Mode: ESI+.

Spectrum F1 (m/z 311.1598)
70.0660,7% <C4H8N+>
81.0343,6% <C5H5O+>
111.0446,7% <C6H7O2+>
126.0922,10% <C7H12NO+ loss of C8H11NO4>
136.0760,21% <C8H10NO+ loss of C7H13NO4>
140.1075,11% <C8H14NO+ loss of C7H9NO4>
167.0709,4%
168.0661,20% <C8H10NO3+ loss of C7H13NO2>
169.1105,11%
198.1135,8% <C10H16NO3+ loss of C5H7NO2>
229.0979,10% <C13H13N2O2+ loss of C2H10O3>
236.1283,6% <C13H18NO3+ loss of C2H5NO2>
247.1085,17% <C13H15N2O3+ loss of C2H8O2>
263.1396,100% <C14H19N2O3+ loss of CH4O2>
264.1428,4%
265.1184,7%
275.1033,42%
275.1391,12%
293.1148,89%
293.1505,9% <C15H21N2O4+ loss of H2O>
294.1153,4%
311.1625,25% <precursor>
Annotation: Best ion formula, uncertain: C15H23N2O5+. This spectrum alone may not be enough to confirm it. tR 4.6 min.

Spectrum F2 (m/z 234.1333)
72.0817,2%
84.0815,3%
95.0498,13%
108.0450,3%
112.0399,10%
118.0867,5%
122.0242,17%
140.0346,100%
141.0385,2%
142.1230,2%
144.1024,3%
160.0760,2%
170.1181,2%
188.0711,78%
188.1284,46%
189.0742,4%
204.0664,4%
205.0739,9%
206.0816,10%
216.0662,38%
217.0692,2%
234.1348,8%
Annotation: The ion is C10H20NO5+. Much of the strong signal is not assigned to this ion. tR 4.6 min.

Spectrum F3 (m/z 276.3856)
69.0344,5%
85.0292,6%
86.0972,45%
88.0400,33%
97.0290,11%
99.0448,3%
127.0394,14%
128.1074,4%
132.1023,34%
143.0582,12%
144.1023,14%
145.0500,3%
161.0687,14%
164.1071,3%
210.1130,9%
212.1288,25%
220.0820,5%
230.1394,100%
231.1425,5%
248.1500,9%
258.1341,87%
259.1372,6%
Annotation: Formula: undetermined. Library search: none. tR 4.6 min.

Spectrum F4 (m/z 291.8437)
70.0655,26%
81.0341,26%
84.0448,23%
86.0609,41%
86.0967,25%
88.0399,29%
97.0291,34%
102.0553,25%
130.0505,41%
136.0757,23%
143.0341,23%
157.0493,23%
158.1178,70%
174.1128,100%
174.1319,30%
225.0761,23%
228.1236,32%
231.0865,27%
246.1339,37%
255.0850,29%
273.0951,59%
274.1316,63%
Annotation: Low-mass fragments fit 88.0399 C3H6NO2+, 86.0967 C5H12N+, 86.0609 C4H8NO+, 84.0448 C4H6NO+, 81.0341 C5H5O+, 70.0655 C4H8N+. Formula: undetermined. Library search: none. tR 4.6 min.

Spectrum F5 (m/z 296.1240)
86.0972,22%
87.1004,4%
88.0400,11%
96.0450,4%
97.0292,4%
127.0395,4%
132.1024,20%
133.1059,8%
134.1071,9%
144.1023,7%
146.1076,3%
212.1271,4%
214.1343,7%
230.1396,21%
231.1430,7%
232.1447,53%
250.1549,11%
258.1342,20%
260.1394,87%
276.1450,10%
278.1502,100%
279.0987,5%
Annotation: Low-mass fragments fit 144.1023 C7H14NO2+, 132.1024 C6H14NO2+, 88.0400 C3H6NO2+, 86.0972 C5H12N+. Formula: undetermined. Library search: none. tR 4.6 min.

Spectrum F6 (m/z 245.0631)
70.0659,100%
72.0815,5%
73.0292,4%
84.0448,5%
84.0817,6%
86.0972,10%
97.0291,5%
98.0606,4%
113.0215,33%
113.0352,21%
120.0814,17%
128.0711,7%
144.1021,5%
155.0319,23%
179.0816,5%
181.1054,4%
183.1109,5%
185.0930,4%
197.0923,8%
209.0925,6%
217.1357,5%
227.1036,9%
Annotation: Losses from the precursor: C5H8O4 to 113.0215. Formula: undetermined. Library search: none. tR 4.6 min.

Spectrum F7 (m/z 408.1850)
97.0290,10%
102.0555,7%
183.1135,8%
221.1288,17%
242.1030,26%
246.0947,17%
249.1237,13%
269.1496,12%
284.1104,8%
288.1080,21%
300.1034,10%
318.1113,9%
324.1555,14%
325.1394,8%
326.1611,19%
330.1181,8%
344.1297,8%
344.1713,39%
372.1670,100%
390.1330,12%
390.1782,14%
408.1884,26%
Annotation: Losses from the precursor: CH2O2 + H2O to 344.1713. Low-mass fragments fit 102.0555 C4H8NO2+, 97.0290 C5H5O2+. Formula: undetermined. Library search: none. tR 4.6 min.

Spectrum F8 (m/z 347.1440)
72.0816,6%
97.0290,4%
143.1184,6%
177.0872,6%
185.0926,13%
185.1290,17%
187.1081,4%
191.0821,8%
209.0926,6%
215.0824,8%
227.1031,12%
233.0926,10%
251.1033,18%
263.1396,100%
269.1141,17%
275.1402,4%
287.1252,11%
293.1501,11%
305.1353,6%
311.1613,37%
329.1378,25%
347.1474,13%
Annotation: Losses from the precursor: C2H4O2 to 287.1252, C6H10O5 to 185.0926. Low-mass fragments fit 143.1184 C7H15N2O+, 72.0816 C4H10N+. Formula: undetermined. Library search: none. tR 4.6 min.

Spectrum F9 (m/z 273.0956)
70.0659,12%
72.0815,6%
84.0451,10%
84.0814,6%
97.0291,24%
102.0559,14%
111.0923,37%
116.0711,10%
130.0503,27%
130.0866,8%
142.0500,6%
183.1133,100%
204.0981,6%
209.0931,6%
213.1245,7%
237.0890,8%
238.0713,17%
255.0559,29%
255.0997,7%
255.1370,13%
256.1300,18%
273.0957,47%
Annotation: Low-mass fragments fit 142.0500 C6H8NO3+, 130.0866 C6H12NO2+, 130.0503 C5H8NO3+, 116.0711 C5H10NO2+, 111.0923 C6H11N2+, 102.0559 C4H8NO2+, 97.0291 C5H5O2+, 84.0814 C5H10N+, 84.0451 C4H6NO+, 72.0815 C4H10N+, 70.0659 C4H8N+. Formula: undetermined. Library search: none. tR 4.6 min.

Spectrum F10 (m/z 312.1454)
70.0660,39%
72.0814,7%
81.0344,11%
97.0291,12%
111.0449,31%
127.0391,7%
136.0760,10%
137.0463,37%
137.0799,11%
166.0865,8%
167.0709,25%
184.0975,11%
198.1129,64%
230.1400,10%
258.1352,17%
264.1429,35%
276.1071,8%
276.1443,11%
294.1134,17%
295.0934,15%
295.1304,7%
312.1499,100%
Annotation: Losses from the precursor: CH4S to 264.1429. Low-mass fragments fit 137.0463 C5H5N4O+, 136.0760 C8H10NO+, 111.0449 C6H7O2+, 97.0291 C5H5O2+, 81.0344 C5H5O+, 72.0814 C4H10N+, 70.0660 C4H8N+. Formula: undetermined. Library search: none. tR 4.6 min.

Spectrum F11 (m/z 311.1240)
70.0660,6% <C4H8N+>
81.0343,8% <C5H5O+>
84.0450,3%
111.0449,4%
126.0919,11% <C7H12NO+ loss of C7H7NO5>
136.0763,54% <C8H10NO+ loss of C6H9NO5>
140.1075,12% <C8H14NO+ loss of C6H5NO5>
148.0611,5% <C5H10NO4+ loss of C9H9NO2>
168.0657,16% <C8H10NO3+ loss of C6H9NO3>
169.1106,12%
198.1123,6%
221.0922,4%
229.0982,10% <C13H13N2O2+ loss of CH6O4>
236.1288,7% <C13H18NO3+ loss of CHNO3>
247.1084,14% <C13H15N2O3+ loss of CH2O2 + H2O>
263.1397,100%
265.1189,7% <C13H17N2O4+ loss of CH2O2>
275.1030,36% <C14H15N2O4+ loss of 2 H2O>
275.1390,12%
293.1149,77% <C14H17N2O5+ loss of H2O>
293.1502,10%
311.1246,92% <precursor>
Annotation: Best ion formula, uncertain: C14H19N2O6+. This scan alone may not settle the call. tR 4.6 min.

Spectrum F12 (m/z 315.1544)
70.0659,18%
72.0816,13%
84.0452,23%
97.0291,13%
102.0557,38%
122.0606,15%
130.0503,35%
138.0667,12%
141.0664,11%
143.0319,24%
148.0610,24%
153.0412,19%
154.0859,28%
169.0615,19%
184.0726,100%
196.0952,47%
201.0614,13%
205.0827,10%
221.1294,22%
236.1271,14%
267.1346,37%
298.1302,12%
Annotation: Losses from the precursor: NH3 to 298.1302. Low-mass fragments fit 169.0615 C7H9N2O3+, 148.0610 C5H10NO4+, 141.0664 C6H9N2O2+, 138.0667 C6H8N3O+, 130.0503 C5H8NO3+, 122.0606 C7H8NO+, 102.0557 C4H8NO2+, 97.0291 C5H5O2+, 84.0452 C4H6NO+, 72.0816 C4H10N+, 70.0659 C4H8N+. Formula: undetermined. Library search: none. tR 4.6 min.

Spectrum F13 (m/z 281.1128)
70.0660,7% <C4H8N+>
81.0340,6% <C5H5O+>
84.0813,2%
86.0971,6% <C5H12N+ loss of C8H5NO5>
97.0290,3%
108.0450,5% <C6H6NO+ loss of C7H11NO4>
110.0716,4%
116.0709,2%
121.0654,100% <C8H9O+ loss of C5H8N2O4>
127.0392,3%
137.0461,3%
144.0664,6% <C6H10NO3+ loss of C7H7NO2>
150.0918,13% <C9H12NO+ loss of C4H5NO4>
162.0767,14% <C6H12NO4+ loss of C7H5NO>
168.0486,10%
191.0818,3%
191.1548,2%
215.1386,4%
236.0922,5% <C12H14NO4+ loss of CH3NO>
263.1021,10%
264.1230,12%
281.1143,53% <precursor>
Annotation: Ion C13H17N2O5+, likely [M+H]+ of C13H16N2O5; structure open. tR 4.6 min.

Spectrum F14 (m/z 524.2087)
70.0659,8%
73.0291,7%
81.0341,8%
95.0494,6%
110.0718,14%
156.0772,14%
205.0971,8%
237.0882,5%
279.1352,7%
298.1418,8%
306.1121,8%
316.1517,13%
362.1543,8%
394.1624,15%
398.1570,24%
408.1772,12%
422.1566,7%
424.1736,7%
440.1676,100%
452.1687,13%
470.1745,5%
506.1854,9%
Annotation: Low-mass fragments fit 156.0772 C6H10N3O2+, 110.0718 C5H8N3+, 95.0494 C6H7O+, 81.0341 C5H5O+, 73.0291 C3H5O2+, 70.0659 C4H8N+. Formula: undetermined. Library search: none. tR 4.6 min.

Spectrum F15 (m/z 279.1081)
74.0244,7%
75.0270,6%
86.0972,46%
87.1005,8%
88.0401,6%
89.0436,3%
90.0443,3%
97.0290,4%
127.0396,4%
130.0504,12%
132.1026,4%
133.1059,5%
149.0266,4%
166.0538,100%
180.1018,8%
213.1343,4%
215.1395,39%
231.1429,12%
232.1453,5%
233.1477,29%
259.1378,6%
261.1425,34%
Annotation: Low-mass fragments fit 130.0504 C5H8NO3+, 88.0401 C3H6NO2+, 86.0972 C5H12N+, 74.0244 C2H4NO2+. Formula: undetermined. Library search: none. tR 4.6 min.

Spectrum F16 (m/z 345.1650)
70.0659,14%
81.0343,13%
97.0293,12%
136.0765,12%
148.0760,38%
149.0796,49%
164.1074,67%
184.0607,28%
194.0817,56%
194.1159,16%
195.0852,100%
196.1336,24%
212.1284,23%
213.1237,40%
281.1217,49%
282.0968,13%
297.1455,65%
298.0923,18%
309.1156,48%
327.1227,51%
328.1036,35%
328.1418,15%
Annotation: Losses from the precursor: C5H8O4 to 213.1237. Low-mass fragments fit 164.1074 C10H14NO+, 136.0765 C8H10NO+, 97.0293 C5H5O2+, 81.0343 C5H5O+, 70.0659 C4H8N+. Formula: undetermined. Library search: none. tR 4.6 min.

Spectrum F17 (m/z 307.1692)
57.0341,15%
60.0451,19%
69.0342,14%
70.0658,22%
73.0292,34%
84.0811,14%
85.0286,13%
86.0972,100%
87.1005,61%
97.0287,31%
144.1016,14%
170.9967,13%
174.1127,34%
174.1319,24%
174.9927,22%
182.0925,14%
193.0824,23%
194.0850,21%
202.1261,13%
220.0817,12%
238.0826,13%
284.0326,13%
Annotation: Ion C12H24N3O6+, likely [M+H]+ of C12H23N3O6; structure open. Likely class: Polypeptides. What was isolated is the M+1 isotope of that ion. tR 4.6 min.

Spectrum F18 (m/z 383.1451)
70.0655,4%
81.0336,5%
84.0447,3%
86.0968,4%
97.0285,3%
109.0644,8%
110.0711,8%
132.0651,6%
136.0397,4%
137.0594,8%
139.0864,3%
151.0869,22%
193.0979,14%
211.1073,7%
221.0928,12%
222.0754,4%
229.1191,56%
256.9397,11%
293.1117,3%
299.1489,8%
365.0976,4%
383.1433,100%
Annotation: Losses from the precursor: C6H10O5 to 221.0928. Low-mass fragments fit 151.0869 C8H11N2O+, 97.0285 C5H5O2+, 86.0968 C5H12N+, 84.0447 C4H6NO+, 81.0336 C5H5O+, 70.0655 C4H8N+. Formula: undetermined. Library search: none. tR 4.6 min.

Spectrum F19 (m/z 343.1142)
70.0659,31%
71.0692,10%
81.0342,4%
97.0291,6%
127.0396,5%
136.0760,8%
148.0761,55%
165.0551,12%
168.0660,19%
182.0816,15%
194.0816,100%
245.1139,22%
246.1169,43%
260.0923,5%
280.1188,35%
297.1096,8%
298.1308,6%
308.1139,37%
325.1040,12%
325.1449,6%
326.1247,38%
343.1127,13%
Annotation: Ranked ion formulas (unconfirmed): C15H23N2O3S2+, score 0.54. The first would be C15H22N2O3S2 as [M+H]+. Assuming C15H23N2O3S2+: main product ions: 297.1096 C14H21N2OS2+, 246.1169 C11H20NO3S+, 194.0816 C10H12NO3+, 182.0816 C9H12NO3+, 168.0660 C8H10NO3+, 165.0551 C9H9O3+, 148.0761 C9H10NO+, 136.0760 C8H10NO+, 127.0396 C6H7O3+, 97.0291 C5H5O2+, 70.0659 C4H8N+. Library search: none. tR 4.6 min.

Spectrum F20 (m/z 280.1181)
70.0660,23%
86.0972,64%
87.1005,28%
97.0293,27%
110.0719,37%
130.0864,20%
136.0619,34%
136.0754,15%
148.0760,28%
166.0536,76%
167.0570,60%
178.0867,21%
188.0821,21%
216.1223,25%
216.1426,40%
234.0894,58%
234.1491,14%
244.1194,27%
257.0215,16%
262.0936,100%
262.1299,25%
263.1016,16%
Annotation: Losses from the precursor: C5H8O4 to 148.0760. Low-mass fragments fit 130.0864 C6H12NO2+, 110.0719 C5H8N3+, 97.0293 C5H5O2+, 86.0972 C5H12N+, 70.0660 C4H8N+. Formula: undetermined. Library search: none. tR 4.6 min.

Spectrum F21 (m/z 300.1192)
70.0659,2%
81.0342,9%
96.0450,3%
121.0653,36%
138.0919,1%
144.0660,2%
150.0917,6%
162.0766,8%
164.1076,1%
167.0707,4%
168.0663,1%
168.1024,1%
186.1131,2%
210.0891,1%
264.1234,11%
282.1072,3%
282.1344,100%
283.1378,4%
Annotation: Low-mass fragments fit 150.0917 C9H12NO+, 121.0653 C8H9O+, 81.0342 C5H5O+. Formula: undetermined. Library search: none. tR 4.6 min.

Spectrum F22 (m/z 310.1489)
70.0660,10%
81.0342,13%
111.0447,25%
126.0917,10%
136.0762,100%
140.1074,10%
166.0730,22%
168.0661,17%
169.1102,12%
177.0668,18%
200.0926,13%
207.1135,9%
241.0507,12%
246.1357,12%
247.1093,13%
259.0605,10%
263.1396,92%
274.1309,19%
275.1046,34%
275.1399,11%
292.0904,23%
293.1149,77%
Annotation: Low-mass fragments fit 168.0661 C8H10NO3+, 140.1074 C8H14NO+, 136.0762 C8H10NO+, 126.0917 C7H12NO+, 111.0447 C6H7O2+, 81.0342 C5H5O+, 70.0660 C4H8N+. Formula: undetermined. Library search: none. tR 4.6 min.

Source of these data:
Source given for the study: cereal vinegar sediment (food)
Acquired on: Q Exactive HF-X
Preparation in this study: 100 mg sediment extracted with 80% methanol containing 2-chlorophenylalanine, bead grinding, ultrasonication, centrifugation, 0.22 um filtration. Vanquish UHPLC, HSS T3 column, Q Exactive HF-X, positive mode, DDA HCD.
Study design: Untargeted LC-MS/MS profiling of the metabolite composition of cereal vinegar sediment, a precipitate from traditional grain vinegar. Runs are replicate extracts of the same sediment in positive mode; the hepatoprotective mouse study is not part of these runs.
Extract: 80% methanol
Material: cereal vinegar sediment
Method: positive mode, HSS T3, Q Exactive HF-X
Data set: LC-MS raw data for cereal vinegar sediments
Tags: cereal vinegar sediment, LC-MS
